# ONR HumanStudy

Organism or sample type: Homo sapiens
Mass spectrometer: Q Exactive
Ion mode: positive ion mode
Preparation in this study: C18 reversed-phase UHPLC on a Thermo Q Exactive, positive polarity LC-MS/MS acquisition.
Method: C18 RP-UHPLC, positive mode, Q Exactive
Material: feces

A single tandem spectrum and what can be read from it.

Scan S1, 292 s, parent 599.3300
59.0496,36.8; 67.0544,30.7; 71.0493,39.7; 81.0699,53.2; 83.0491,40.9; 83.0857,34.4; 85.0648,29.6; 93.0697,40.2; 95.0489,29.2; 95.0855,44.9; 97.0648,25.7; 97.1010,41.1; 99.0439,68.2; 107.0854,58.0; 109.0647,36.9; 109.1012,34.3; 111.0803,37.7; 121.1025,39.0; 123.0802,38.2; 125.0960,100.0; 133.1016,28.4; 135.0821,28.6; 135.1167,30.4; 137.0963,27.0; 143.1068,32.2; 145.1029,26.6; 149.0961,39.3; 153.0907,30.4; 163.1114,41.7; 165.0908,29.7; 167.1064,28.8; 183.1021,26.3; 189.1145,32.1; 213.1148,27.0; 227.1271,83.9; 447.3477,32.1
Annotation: Low-mass fragments fit 135.1167 C10H15+, 133.1016 C10H13+, 109.1012 C8H13+, 107.0854 C8H11+, 97.1010 C7H13+, 95.0855 C7H11+, 93.0697 C7H9+, 83.0857 C6H11+, 81.0699 C6H9+, 67.0544 C5H7+, 59.0496 C3H7O+. Candidate ion formulas, none certain: C27H51O14+, score 0.19.
